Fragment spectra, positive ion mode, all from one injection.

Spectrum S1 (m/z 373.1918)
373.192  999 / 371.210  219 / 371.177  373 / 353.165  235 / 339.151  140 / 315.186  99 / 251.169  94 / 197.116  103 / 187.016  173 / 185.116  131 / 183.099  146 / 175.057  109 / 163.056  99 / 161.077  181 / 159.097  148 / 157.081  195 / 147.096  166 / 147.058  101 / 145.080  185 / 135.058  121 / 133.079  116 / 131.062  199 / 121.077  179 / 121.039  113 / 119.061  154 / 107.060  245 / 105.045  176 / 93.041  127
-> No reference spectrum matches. No formula scored well. By mass alone: 119.061 C7H7N2+, 107.060 C6H7N2+, 105.045 C6H5N2+. tR 4.0 min.

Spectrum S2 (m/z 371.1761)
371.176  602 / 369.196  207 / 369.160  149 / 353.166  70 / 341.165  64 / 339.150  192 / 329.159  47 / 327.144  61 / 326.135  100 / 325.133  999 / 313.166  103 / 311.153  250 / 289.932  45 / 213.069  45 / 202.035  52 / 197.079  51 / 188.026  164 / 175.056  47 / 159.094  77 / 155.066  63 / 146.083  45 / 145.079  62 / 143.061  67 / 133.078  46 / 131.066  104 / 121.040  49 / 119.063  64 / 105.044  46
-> Ion formula probably C24H23N2O2+. tR 3.8 min.
Peak formulas, by exact mass: 105.044 = C6H5N2+ | 121.040 = C6H5N2O+ | 143.061 = C9H7N2+ | 213.069 = C17H9+ (loss of C7H14N2O2) | 311.153 = C22H19N2+ (loss of C2H4O2) | 325.133 = C22H17N2O+ (loss of C2H6O) | 339.150 = C23H19N2O+ (loss of CH4O) | 341.165 = C23H21N2O+ (loss of CH2O) | 353.166 = C24H21N2O+ (loss of H2O) | 371.176 = precursor

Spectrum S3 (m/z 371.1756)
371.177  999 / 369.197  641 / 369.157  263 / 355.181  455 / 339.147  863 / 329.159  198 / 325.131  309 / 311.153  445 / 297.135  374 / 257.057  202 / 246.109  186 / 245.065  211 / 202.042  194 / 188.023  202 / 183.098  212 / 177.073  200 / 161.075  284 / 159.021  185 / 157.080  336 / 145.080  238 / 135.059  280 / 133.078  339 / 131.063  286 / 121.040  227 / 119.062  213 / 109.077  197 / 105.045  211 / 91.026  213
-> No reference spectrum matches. No formula scored well. Mass differences fit C2H4O2 to 311.153. By mass alone: 109.077 C6H9N2+, 105.045 C6H5N2+. tR 3.9 min.

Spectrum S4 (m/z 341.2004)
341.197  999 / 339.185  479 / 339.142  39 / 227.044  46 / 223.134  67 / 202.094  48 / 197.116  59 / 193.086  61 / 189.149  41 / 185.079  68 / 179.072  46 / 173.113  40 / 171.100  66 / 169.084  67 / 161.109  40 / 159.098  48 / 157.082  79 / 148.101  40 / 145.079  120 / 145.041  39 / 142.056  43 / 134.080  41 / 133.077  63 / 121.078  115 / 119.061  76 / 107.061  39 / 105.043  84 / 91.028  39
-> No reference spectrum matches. No formula scored well. By mass alone: 107.061 C6H7N2+. tR 3.8 min.

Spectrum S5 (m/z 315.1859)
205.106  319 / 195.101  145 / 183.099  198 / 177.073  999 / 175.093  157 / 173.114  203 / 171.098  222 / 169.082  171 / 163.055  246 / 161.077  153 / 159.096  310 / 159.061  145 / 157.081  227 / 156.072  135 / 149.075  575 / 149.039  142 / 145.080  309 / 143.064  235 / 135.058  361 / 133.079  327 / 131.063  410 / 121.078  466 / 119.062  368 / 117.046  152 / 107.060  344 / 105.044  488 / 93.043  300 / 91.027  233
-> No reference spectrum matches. No formula scored well. By mass alone: 107.060 C6H7N2+, 105.044 C6H5N2+. tR 3.9 min.

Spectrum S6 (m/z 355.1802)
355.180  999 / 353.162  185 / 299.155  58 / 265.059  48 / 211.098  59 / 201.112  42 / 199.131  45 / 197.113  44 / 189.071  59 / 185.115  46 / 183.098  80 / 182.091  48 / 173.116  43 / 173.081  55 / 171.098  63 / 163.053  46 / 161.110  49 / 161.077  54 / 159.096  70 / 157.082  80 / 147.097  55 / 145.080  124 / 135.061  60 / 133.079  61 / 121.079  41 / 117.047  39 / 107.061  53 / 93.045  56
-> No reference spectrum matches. No formula scored well. By mass alone: 107.061 C6H7N2+, 93.045 C5H5N2+. tR 4.0 min.

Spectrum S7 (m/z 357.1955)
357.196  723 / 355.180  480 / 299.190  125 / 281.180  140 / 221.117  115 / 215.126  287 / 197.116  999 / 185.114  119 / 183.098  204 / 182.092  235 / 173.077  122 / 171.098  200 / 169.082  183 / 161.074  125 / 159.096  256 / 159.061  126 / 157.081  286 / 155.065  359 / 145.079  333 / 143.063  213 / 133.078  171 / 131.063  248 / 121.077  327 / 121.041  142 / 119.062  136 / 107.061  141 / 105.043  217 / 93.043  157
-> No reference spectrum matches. No formula scored well. By mass alone: 107.061 C6H7N2+. tR 3.9 min.

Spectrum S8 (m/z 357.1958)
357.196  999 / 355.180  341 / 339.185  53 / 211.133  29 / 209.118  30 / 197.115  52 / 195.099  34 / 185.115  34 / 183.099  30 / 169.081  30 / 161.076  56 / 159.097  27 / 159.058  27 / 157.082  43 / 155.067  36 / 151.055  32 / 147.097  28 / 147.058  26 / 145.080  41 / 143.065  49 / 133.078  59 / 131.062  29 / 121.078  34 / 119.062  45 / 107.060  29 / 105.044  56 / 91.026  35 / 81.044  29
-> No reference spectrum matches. No formula scored well. Mass differences fit H2O to 339.185. By mass alone: 151.055 C12H7+, 105.044 C6H5N2+. tR 3.8 min.

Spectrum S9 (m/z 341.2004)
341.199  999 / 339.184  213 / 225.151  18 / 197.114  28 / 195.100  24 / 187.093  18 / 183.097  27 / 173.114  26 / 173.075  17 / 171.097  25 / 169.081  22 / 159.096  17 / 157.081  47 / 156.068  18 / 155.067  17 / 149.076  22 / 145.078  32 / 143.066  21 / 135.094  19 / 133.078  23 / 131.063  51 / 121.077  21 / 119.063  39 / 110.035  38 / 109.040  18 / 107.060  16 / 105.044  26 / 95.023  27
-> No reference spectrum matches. No formula scored well. By mass alone: 110.035 C4H4N3O+, 109.040 C5H5N2O+, 107.060 C6H7N2+. tR 3.9 min.

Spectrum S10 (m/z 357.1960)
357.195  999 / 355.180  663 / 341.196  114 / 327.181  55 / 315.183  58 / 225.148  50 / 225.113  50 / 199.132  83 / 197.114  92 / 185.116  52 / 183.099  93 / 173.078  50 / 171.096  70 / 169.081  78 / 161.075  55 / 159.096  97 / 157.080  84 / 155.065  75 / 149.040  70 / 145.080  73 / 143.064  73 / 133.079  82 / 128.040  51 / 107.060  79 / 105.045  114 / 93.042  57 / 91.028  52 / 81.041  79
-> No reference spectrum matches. No formula scored well. By mass alone: 105.045 C6H5N2+. tR 4.0 min.

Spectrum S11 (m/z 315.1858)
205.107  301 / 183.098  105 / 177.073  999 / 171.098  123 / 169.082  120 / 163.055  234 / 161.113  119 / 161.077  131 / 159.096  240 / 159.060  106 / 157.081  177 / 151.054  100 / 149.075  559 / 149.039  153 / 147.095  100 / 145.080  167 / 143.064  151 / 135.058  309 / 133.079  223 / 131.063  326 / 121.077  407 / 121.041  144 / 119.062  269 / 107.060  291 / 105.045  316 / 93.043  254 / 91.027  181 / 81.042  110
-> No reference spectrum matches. No formula scored well. By mass alone: 107.060 C6H7N2+, 105.045 C6H5N2+. tR 3.9 min.

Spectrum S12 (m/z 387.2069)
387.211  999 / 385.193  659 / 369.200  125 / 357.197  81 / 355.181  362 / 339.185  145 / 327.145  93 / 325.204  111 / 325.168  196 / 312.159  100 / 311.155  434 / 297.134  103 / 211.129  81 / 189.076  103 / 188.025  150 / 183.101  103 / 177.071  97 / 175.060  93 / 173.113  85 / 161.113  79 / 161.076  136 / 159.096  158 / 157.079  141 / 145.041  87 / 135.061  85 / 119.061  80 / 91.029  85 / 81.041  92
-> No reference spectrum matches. No formula scored well. Mass differences fit CH2O to 357.197, CH4O to 355.181. By mass alone: 91.029 C5H3N2+. tR 3.8 min.

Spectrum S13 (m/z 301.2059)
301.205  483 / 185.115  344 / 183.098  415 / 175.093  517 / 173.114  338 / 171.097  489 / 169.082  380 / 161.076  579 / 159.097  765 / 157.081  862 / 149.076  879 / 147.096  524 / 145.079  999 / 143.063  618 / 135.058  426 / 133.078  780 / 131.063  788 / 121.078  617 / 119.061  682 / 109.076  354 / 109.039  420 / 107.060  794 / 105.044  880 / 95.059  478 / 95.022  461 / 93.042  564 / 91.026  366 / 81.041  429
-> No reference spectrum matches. No formula scored well. By mass alone: 109.076 C6H9N2+. tR 3.8 min.

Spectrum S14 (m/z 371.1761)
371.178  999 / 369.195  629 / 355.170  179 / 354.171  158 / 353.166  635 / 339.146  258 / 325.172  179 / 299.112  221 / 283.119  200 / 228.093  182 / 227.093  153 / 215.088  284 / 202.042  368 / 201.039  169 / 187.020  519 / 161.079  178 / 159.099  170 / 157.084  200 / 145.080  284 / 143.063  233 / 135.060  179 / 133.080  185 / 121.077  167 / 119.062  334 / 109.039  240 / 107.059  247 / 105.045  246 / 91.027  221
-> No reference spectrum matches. No formula scored well. Mass differences fit H2O to 353.166. By mass alone: 109.039 C5H5N2O+, 105.045 C6H5N2+. tR 4.0 min.

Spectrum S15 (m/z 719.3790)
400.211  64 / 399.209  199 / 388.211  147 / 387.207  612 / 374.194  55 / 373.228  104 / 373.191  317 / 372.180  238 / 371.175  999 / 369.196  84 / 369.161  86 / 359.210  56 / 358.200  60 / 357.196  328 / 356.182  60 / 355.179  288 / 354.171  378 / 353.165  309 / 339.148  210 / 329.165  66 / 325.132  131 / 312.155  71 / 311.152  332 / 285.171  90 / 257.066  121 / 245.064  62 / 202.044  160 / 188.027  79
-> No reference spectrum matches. Tentative formulas, best first: C34H59N2O12S+ (score 0.10, explains 97%). tR 3.9 min.

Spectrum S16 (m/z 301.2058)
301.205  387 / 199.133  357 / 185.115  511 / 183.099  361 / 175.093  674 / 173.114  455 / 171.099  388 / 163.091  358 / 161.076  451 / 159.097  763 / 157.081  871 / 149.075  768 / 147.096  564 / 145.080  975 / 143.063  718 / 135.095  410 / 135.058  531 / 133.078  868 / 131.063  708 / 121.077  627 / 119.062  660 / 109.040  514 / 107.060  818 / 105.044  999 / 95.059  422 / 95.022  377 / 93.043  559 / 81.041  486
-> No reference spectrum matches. No formula scored well. tR 3.8 min.

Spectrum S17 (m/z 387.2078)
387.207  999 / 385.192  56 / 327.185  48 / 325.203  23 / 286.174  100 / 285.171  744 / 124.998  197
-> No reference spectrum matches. Tentative formulas, best first: C25H27N2O2+ (score 0.45, explains 51%). tR 3.9 min.

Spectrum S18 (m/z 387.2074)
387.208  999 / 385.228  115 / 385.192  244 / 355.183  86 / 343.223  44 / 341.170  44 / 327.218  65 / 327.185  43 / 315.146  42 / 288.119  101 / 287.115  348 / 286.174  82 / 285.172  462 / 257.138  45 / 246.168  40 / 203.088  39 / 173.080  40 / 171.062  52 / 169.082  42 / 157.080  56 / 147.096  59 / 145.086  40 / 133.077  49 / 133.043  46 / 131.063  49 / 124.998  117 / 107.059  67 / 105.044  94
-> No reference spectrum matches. No formula scored well. tR 4.0 min.

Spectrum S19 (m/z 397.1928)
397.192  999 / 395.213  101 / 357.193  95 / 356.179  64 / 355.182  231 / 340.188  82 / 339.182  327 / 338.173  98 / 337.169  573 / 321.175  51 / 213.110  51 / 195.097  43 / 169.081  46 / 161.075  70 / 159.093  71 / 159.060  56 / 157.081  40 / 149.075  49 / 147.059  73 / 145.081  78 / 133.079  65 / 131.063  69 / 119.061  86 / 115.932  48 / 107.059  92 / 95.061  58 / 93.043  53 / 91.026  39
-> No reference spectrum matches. No formula scored well. Mass differences fit C2H2O to 355.182. By mass alone: 95.061 C5H7N2+. tR 4.0 min.

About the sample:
Species: Sarcophyton glaucum
Instrument: maXis
Extract: dichloromethane-methanol (1:1)
Method: C18 reverse phase, ESI positive, maXis
Setting: marine, 5-30 m depth
Material: soft coral, dried
Project: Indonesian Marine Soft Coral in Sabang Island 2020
Tags: Diterpenoid, Cembrane, Sabang Island
